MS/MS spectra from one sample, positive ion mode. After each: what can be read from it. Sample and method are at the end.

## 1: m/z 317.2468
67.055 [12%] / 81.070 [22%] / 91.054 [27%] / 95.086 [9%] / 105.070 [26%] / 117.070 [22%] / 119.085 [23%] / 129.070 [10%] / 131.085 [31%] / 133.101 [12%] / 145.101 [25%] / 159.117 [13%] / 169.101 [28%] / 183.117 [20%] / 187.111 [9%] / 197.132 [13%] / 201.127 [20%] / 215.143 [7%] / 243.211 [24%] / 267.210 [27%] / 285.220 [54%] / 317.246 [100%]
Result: Ion C21H33O2+, likely [M+H]+ of C21H32O2; structure open. Class: Fatty Acyls. Estimated probability 0.73. tR 427 s.
Peak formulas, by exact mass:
- 67.055 C5H7+
- 81.070 C6H9+
- 91.054 C7H7+
- 95.086 C7H11+
- 105.070 C8H9+
- 117.070 C9H9+
- 119.085 C9H11+
- 129.070 C10H9+
- 131.085 C10H11+
- 133.101 C10H13+
- 145.101 C11H13+
- 159.117 C12H15+
- 169.101 C13H13+
- 187.111 C13H15O+
- 201.127 C14H17O+
- 215.143 C15H19O+
- 243.211 C18H27+ loss of C3H6O2
- 267.210 C20H27+ loss of CH6O2
- 317.246 C21H33O2+ (precursor)

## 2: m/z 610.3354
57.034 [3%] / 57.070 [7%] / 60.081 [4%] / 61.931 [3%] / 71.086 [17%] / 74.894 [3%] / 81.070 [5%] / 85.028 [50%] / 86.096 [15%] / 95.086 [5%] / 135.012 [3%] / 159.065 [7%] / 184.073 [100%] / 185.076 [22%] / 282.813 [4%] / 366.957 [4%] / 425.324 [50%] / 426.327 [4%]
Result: Tentatively the lipid PS 22:1;O (C28H52NO11P, [M+H]+). Estimated probability 0.90. tR 430 s.
Peak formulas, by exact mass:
- 57.070 C4H9+
- 71.086 C5H11+
- 81.070 C6H9+
- 85.028 C4H5O2+
- 86.096 C5H12N+
- 95.086 C7H11+
- 159.065 C7H11O4+
- 184.073 C5H15NO4P+

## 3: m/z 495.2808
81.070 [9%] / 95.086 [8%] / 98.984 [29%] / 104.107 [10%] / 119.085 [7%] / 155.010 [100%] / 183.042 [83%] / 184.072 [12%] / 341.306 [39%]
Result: Fragments with one fitting formula: 119.085 C9H11+, 104.107 C5H14NO+, 95.086 C7H11+, 81.070 C6H9+. tR 440 s.

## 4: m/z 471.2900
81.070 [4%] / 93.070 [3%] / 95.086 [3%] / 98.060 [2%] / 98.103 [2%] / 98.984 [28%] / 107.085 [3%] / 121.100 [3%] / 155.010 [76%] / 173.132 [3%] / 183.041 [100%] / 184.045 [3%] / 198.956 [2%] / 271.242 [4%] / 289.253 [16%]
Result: Ranked ion formulas (unconfirmed): C23H44NaO8+ (78% of fragment height). tR 444 s.

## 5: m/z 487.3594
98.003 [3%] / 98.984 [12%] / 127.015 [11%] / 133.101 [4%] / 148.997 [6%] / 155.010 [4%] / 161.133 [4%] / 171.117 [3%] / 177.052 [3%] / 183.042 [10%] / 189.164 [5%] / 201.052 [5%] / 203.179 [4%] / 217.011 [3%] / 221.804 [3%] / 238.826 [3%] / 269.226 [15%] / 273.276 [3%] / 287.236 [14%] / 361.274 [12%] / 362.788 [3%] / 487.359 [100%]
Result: Best ion formula, uncertain: C25H52NaO7+. Another ion of the same compound would help confirm this. tR 444 s.

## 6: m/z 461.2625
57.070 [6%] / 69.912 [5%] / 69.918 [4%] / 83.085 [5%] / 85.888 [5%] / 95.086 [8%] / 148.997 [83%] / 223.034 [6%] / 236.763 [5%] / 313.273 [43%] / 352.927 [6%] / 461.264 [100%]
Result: [M+Na]+ of C21H43O7P; a weak lead is CCCCCCCCCCCCCCCC(=O)OCC(O)COP(=O)(O)OCC or something close to it. Class: Glycerophospholipids. Estimated probability 0.52. tR 447 s.
Candidates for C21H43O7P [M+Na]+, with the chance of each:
- CCCCCCCCCCCCCCCC(=O)OCC(O)COP(=O)(O)OCC (0.52)
- CCCCCCCCCCCCCCCC(=O)OCC(O)COP(=O)(OC)OC (0.24)
- not listed (0.24)
Peak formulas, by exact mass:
- 57.070 C4H9+
- 83.085 C6H11+
- 95.086 C7H11+
- 148.997 C2H7NaO4P+
- 223.034 C5H13NaO6P+
- 313.273 C19H37O3+
- 461.264 C21H43NaO7P+ (precursor)

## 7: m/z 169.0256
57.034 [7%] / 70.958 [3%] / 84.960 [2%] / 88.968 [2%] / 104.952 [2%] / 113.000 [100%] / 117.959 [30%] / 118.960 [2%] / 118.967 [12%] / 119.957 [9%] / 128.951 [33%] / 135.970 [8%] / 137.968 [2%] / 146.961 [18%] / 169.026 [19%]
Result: Ion C4H10O5P+, likely [M+H]+ of C4H9O5P; structure open. Estimated probability 0.89. tR 447 s.
Candidates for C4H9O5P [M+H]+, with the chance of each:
- methyl oxiran-2-ylmethyl hydrogen phosphate, COP(=O)(O)OCC1CO1 (0.13)
- COP1(=O)OCC(O)CO1 (0.03)
- not listed (0.84)
Peak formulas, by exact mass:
- 57.034 C3H5O+
- 113.000 CH6O4P+ loss of C3H4O
- 169.026 C4H10O5P+ (precursor)

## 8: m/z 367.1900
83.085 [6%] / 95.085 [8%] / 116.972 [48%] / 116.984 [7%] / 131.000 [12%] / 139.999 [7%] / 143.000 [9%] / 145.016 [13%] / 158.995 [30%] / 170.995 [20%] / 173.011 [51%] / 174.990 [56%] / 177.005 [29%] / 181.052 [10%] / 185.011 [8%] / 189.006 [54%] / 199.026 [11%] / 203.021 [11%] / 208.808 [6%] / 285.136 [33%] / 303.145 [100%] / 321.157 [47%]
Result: Fragments with one fitting formula: 95.085 C7H11+, 83.085 C6H11+. tR 451 s.

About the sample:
Species: Mus musculus
Acquired on: Q Exactive
Preparation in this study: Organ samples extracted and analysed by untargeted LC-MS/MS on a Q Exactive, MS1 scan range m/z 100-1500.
Sample metadata: sex: female; material: lung
Project: ABX 3D Mouse Plates 22-28
Keywords: 3DMouse
